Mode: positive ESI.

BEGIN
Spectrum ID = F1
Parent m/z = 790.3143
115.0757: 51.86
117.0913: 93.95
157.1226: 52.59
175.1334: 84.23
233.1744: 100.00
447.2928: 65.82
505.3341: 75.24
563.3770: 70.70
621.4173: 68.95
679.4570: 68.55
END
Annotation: Fragments with one fitting formula: 157.1226 C9H17O2+, 117.0913 C6H13O2+, 115.0757 C6H11O2+. tR 659 s.

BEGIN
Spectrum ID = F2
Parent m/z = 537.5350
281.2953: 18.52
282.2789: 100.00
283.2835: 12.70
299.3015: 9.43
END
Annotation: Ion C34H69N2O2+, likely [M+H]+ of C34H68N2O2; structure open. A better scan would help confirm this. tR 672 s.
Annotated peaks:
281.2953 C18H37N2+
282.2789 C18H36NO+
Ranked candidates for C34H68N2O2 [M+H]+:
N-[2-(hexadecanoylamino)ethyl]hexadecanamide, CCCCCCCCCCCCCCCC(=O)NCCNC(=O)CCCCCCCCCCCCCCC, p=0.45
other, p=0.55

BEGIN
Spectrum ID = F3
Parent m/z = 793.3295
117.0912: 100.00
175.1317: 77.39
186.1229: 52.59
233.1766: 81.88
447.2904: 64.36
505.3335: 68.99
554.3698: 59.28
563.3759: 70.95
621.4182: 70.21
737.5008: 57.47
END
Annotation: Fragments with one fitting formula: 117.0912 C6H13O2+. tR 675 s.

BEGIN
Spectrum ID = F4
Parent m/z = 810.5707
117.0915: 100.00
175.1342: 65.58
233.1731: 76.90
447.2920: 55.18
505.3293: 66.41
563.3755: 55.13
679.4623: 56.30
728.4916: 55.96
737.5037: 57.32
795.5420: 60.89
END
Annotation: Fragments with one fitting formula: 117.0915 C6H13O2+. tR 677 s.

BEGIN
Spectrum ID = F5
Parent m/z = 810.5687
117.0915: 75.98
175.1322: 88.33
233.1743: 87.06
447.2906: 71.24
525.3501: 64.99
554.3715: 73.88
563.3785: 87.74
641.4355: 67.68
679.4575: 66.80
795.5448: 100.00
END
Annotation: Fragments with one fitting formula: 117.0915 C6H13O2+. tR 681 s.

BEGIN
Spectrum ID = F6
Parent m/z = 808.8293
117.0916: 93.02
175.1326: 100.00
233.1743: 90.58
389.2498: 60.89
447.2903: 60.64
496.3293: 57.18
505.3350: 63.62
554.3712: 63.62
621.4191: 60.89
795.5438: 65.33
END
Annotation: Fragments with one fitting formula: 117.0916 C6H13O2+. tR 691 s.

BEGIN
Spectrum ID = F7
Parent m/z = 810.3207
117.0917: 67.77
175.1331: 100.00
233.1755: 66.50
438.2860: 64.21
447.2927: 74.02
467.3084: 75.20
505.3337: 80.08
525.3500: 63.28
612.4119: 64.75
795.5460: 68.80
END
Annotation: Fragments with one fitting formula: 117.0917 C6H13O2+. tR 698 s.

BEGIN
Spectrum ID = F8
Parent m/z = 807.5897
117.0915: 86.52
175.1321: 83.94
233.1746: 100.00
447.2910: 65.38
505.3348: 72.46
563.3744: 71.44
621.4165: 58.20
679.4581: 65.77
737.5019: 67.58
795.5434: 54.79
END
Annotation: Fragments with one fitting formula: 117.0915 C6H13O2+. tR 708 s.

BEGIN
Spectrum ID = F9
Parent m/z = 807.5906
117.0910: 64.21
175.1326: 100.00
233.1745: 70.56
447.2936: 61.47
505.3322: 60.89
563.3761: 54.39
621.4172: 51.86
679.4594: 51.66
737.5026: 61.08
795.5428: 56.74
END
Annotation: Fragments with one fitting formula: 117.0910 C6H13O2+. tR 712 s.

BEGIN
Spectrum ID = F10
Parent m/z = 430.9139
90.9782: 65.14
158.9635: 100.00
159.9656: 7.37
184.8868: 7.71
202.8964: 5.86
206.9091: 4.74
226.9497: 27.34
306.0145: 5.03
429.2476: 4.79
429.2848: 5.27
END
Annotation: Reads as salt cluster ion (C6H6O12Na7+). tR 729 s.

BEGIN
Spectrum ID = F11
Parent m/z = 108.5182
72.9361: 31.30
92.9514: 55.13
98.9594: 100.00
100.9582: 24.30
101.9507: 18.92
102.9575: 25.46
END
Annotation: Reads as inorganic or metal-containing ion. A better scan would help confirm this. tR 731 s.

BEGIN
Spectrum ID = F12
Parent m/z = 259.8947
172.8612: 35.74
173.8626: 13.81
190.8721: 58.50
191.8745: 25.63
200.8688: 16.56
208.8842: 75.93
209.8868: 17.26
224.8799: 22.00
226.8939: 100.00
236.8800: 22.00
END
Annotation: Reads as inorganic or metal-containing ion. tR 734 s.

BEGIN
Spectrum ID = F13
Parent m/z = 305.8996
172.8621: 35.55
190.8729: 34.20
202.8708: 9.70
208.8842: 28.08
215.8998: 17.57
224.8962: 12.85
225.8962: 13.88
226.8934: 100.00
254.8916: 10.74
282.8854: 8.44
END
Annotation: Reads as inorganic or metal-containing ion. tR 739 s.

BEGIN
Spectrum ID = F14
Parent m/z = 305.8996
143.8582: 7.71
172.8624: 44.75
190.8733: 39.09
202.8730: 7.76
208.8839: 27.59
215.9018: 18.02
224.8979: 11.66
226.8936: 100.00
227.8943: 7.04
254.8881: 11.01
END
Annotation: Reads as inorganic or metal-containing ion. tR 744 s.

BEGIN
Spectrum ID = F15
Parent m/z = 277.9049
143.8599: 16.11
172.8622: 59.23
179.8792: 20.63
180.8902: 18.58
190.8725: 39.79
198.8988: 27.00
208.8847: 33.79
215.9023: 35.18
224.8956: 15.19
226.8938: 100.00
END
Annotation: Reads as inorganic or metal-containing ion. tR 744 s.

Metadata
Organism or sample type: Mus musculus
Mass spectrometer: impact
Material: caecum tissue
Extract: methanol-water (1:1)
Method: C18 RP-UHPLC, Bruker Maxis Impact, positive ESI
Health: healthy
Study: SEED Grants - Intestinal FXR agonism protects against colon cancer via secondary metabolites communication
Tags: SEED Grants, Mouse, GNPS, Metabolomics
